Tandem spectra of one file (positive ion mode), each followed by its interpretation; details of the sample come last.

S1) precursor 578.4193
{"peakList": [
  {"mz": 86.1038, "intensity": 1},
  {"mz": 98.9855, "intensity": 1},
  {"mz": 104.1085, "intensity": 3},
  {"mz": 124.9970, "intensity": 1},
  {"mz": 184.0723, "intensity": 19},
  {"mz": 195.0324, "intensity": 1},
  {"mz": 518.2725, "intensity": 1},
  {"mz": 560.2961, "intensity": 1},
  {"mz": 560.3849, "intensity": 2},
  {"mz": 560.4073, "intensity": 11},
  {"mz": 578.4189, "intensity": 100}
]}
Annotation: The ion is C30H61NO7P+. This scan alone may not settle the call. Observed at 3.4 min.

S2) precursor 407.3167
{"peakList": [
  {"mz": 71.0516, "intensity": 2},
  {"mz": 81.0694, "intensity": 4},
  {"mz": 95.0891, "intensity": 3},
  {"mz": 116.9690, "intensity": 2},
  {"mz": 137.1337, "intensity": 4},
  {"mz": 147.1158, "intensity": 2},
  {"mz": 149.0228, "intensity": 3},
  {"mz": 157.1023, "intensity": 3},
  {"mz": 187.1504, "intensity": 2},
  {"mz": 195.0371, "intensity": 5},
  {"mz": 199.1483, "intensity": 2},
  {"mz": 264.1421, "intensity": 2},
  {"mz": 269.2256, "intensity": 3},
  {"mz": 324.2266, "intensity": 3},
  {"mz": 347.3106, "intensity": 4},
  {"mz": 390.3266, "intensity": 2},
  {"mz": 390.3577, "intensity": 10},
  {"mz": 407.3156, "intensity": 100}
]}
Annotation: Best ion formula, uncertain: C25H43O4+. Observed at 3.5 min.

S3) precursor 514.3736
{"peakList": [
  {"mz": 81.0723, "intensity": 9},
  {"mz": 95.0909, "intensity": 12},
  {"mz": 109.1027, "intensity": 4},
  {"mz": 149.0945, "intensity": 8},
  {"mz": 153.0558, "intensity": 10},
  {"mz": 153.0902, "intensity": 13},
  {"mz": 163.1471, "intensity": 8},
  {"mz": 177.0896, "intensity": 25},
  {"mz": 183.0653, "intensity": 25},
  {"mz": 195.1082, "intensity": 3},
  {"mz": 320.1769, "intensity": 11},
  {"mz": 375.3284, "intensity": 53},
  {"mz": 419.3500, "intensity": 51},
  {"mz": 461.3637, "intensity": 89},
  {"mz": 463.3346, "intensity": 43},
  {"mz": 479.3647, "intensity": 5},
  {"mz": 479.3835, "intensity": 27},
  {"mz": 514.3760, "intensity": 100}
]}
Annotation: Best ion formula, uncertain: C28H52NO7+. This scan alone may not settle the call. Observed at 3.5 min.

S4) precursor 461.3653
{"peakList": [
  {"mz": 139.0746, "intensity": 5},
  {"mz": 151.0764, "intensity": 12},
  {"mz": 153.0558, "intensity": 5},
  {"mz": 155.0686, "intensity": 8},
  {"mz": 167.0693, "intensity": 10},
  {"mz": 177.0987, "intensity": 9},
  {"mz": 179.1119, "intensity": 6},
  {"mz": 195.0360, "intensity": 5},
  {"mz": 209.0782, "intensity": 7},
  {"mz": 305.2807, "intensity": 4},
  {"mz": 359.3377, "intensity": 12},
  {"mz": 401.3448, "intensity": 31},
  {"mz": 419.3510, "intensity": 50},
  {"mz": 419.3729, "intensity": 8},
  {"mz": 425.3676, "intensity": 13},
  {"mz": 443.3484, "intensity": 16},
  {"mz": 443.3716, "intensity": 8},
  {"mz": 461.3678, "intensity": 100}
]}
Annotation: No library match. No formula scored well. Precursor loses C2H4O2 to 401.3448. Small ions: 153.0558 C8H9O3+, 151.0764 C9H11O2+. Observed at 3.4 min.

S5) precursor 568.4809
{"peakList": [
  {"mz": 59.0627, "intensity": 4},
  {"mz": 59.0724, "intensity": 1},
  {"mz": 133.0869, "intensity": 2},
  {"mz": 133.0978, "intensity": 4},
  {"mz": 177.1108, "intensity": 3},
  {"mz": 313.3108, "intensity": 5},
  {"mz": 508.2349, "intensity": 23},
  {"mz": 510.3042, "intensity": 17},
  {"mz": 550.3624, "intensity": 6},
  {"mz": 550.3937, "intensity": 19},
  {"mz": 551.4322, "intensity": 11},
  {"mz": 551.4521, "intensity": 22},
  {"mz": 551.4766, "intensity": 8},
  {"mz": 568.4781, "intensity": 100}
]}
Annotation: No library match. No formula scored well. Small ions: 133.0978 C5H13N2O2+, 133.0869 C6H13O3+. Observed at 3.5 min.

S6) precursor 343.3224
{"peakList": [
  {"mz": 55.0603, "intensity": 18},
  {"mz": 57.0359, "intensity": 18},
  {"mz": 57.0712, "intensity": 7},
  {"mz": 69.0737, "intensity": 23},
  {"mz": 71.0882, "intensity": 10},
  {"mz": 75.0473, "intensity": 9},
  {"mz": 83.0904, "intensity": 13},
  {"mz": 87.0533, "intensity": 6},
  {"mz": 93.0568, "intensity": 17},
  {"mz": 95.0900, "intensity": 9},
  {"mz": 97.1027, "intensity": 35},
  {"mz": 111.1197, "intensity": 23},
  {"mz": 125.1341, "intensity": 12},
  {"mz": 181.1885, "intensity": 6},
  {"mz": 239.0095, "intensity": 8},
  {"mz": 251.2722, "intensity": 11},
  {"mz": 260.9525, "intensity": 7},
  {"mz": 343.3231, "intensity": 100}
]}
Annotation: Best ion formula, uncertain: C21H43O3+. This scan alone may not settle the call. Some main peaks are unassigned, so the spectrum may be mixed. Observed at 3.5 min.

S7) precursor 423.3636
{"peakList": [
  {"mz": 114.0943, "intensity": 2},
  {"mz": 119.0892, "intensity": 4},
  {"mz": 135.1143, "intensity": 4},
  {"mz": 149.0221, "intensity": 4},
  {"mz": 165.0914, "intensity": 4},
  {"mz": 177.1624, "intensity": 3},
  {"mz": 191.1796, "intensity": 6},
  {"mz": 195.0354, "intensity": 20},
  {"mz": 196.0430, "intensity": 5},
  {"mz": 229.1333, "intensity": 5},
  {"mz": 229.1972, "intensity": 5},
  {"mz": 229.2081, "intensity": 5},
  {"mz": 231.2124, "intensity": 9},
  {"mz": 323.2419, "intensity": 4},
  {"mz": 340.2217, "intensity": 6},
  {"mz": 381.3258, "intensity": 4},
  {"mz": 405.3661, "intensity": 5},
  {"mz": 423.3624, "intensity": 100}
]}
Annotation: Best ion formula, uncertain: C30H47O+. This scan alone may not settle the call. Observed at 3.5 min.

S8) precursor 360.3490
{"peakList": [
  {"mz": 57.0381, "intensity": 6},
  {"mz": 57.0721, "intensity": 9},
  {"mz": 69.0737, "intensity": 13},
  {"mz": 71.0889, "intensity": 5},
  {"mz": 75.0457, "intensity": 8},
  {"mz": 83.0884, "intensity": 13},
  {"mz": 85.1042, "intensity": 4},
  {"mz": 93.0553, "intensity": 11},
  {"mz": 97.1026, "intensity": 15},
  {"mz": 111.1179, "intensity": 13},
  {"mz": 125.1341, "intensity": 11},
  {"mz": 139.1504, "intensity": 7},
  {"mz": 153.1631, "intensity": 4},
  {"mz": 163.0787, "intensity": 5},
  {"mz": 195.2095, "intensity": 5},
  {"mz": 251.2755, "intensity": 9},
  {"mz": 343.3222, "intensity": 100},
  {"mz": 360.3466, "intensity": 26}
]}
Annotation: Best ion formula, uncertain: C21H46NO3+. This ion alone may not settle the call. Estimated probability 0.78. Observed at 3.5 min.
Peak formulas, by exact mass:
  93.0553: C3H9O3+
  111.1179: C8H15+
  343.3222: C21H43O3+
  360.3466: precursor

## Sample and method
Organism listed for the study: Homo sapiens/Rattus norvegicus
Sample metadata: method: QTOF positive mode
Study: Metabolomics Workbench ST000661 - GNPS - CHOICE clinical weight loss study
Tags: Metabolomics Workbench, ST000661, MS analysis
